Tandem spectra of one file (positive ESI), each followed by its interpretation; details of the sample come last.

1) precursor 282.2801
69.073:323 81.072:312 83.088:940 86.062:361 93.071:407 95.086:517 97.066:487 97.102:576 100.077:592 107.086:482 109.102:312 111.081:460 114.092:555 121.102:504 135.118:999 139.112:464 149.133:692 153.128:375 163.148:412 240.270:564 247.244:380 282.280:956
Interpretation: A weak lead: FA 18:1 amide, C18H35NO, [M+H]+. Retention 8.5 min.
Peak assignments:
- 93.071 C7H9+
- 95.086 C7H11+
- 97.066 C6H9O+
- 97.102 C7H13+
- 100.077 C5H10NO+
- 107.086 C8H11+
- 109.102 C8H13+
- 111.081 C7H11O+
- 114.092 C6H12NO+
- 121.102 C9H13+
- 135.118 C10H15+
- 149.133 C11H17+
- 153.128 C10H17O+
- 240.270 C16H34N+
- 247.244 C18H31+
- 282.280 C18H36NO+ precursor

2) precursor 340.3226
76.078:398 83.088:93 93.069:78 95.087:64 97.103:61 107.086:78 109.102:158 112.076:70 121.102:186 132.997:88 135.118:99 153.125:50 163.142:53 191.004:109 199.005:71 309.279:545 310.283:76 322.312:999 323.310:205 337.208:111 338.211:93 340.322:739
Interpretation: Ion C21H42NO2+, likely [M+H]+ of C21H41NO2; structure open. Retention 8.6 min.

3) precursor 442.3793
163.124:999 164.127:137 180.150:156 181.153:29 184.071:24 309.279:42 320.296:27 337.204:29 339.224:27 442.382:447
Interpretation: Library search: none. Formula candidates: C28H48N3O+ (63% of fragment height). Retention 8.7 min.

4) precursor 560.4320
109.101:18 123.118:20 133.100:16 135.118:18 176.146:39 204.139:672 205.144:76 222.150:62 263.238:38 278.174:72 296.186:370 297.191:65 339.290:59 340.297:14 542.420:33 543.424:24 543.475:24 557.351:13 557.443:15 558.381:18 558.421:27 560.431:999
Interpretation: Ion C34H58NO5+, likely [M+H]+ of C34H57NO5; structure open. Retention 8.7 min.
Peak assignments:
- 204.139 C13H18NO+
- 222.150 C13H20NO2+
- 263.238 C18H31O+
- 296.186 C16H26NO4+
- 339.290 C21H39O3+
- 560.431 C34H58NO5+ precursor

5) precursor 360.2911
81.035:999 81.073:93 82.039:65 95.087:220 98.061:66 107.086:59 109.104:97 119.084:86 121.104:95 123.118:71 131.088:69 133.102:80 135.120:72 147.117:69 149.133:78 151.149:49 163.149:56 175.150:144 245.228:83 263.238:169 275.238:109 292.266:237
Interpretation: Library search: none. No formula scored well. Low-mass fragments fit 163.149 C12H19+, 149.133 C11H17+, 133.102 C10H13+, 123.118 C9H15+, 107.086 C8H11+. Retention 8.7 min.

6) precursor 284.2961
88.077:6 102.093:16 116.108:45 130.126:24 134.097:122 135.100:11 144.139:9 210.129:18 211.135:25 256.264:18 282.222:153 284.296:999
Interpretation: Ion formula probably C18H38NO+. Retention 8.8 min.

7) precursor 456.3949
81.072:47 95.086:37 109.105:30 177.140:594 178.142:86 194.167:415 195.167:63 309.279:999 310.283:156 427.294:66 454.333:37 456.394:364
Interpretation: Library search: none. Formula candidates: C29H50N3O+ (59% of fragment height). Retention 8.9 min.

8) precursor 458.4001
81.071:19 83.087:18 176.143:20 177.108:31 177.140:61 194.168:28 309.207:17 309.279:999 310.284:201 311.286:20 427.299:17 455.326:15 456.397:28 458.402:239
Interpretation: Ion formula probably C30H52NO2+. Retention 8.9 min.
Peak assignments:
- 309.279 C20H37O2+

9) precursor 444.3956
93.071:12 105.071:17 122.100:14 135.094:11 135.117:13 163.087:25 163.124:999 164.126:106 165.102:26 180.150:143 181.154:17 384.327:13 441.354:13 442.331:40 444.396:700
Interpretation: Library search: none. Formula candidates: C28H50N3O+ (63% of fragment height). The first would be C28H49N3O as [M+H]+. Assuming C28H50N3O+: fragment formulas: 180.150 C10H18N3+, 163.124 C10H15N2+. Retention 9.1 min.

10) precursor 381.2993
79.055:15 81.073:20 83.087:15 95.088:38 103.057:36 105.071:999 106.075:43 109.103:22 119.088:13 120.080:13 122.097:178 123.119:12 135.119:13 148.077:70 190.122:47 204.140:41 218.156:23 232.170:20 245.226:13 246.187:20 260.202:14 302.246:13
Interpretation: Probably MG 18:0, C21H42O4, as [M+Na]+. Another ion of the same compound would help confirm this. Retention 9.1 min.
Peak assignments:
- 105.071 C8H9+

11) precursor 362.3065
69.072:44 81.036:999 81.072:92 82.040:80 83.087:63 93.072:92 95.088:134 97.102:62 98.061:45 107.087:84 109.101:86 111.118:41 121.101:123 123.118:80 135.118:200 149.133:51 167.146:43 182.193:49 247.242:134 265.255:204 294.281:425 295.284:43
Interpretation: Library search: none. No formula scored well. Low-mass fragments fit 135.118 C10H15+, 123.118 C9H15+, 97.102 C7H13+. Retention 9.2 min.

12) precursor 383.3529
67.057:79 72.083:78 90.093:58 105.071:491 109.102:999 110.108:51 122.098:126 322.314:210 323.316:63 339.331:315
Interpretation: Ion formula probably C24H47O3+. Retention 9.2 min.
Peak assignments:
- 105.071 C8H9+
- 109.102 C8H13+

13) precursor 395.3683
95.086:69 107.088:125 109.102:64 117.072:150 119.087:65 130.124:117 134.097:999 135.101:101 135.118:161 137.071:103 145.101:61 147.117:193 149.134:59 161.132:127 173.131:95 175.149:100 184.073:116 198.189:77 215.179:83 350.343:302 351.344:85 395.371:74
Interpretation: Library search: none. No formula scored well. Low-mass fragments fit 149.134 C11H17+, 135.118 C10H15+, 119.087 C9H11+, 109.102 C8H13+, 95.086 C7H11+. Retention 9.2 min.

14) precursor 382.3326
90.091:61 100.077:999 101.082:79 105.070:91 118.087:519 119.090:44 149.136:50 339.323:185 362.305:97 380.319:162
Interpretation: A weak lead: FA 18:1 amide of valine, C23H43NO3, [M+H]+. Retention 9.2 min.
Peak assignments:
- 100.077 C5H10NO+
- 105.070 C8H9+
- 118.087 C5H12NO2+

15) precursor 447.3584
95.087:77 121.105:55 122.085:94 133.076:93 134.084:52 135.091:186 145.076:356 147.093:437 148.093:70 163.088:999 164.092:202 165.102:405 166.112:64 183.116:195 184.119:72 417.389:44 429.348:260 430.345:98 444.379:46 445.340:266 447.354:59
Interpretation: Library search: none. No formula scored well. Mass differences fit H2O to 429.348. Low-mass fragments fit 95.087 C7H11+. Retention 9.3 min.

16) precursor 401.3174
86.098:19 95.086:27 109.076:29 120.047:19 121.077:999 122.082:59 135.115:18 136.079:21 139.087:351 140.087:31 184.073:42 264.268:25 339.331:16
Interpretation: Ion C25H41N2O2+, likely [M+H]+ of C25H40N2O2; structure open. Likely class: Fatty Acyls. Retention 9.5 min.
Peak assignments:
- 121.077 C7H9N2+
- 139.087 C7H11N2O+
Chance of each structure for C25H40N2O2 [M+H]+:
- CCCCCC=CCC=CCCCCCCCC(=O)OCCc1nccnc1C (in silico) 14%
- none of these 86%

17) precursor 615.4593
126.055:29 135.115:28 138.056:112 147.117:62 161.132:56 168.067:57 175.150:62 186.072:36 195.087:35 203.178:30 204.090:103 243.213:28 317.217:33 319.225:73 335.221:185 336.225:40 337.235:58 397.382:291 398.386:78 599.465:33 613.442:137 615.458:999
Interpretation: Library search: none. No formula scored well. Low-mass fragments fit 147.117 C11H15+, 138.056 C7H8NO2+. Retention 9.5 min.

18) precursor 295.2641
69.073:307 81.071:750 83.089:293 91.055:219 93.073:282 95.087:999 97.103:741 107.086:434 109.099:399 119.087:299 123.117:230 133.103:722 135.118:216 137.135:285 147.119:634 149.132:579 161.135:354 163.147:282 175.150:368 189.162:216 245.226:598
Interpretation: Composition C19H35O2+; not identified further. This scan alone may not settle the call. Retention 9.6 min.

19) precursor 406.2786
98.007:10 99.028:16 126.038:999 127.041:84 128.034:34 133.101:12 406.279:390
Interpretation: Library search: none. Formula candidates: C24H40NO2S+ (61% of fragment height). The first would be C24H39NO2S as [M+H]+. Retention 9.6 min.

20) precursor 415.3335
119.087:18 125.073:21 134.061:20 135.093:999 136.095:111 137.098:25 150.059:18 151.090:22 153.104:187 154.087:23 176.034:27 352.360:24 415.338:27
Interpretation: Ion formula probably C26H43N2O2+. Retention 9.6 min.
Peak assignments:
- 135.093 C8H11N2+
- 153.104 C8H13N2O+
- 415.338 C26H43N2O2+ precursor

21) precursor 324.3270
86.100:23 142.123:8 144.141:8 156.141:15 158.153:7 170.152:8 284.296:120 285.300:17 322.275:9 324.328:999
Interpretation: Ion formula probably C21H42NO+. This scan alone may not settle the call. Retention 9.7 min.
Peak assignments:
- 142.123 C8H16NO+
- 284.296 C18H38NO+
- 324.328 C21H42NO+ precursor

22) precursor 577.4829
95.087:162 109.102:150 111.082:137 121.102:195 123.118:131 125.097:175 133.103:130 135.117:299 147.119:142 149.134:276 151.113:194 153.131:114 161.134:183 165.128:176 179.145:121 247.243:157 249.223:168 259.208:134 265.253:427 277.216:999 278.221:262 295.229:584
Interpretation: Ion formula probably C36H65O5+. Retention 9.8 min.
Peak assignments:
- 95.087 C7H11+
- 109.102 C8H13+
- 111.082 C7H11O+
- 121.102 C9H13+
- 123.118 C9H15+
- 125.097 C8H13O+
- 133.103 C10H13+
- 135.117 C10H15+
- 147.119 C11H15+
- 149.134 C11H17+
- 151.113 C10H15O+
- 161.134 C12H17+
- 165.128 C11H17O+
- 179.145 C12H19O+
- 247.243 C18H31+
- 249.223 C17H29O+
- 259.208 C18H27O+
- 265.253 C18H33O+
- 277.216 C18H29O2+
- 295.229 C18H31O3+

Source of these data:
Source given for the study: food metagenome
Mass spectrometer: maXis
Setting: liquid
Method: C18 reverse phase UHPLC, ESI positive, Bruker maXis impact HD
Material: Sesame_oil
Food category: food_source_plant
Extract: ethanol-water (9:1)
Data set: GFOP - Food - Beverage - Data set 1
MassIVE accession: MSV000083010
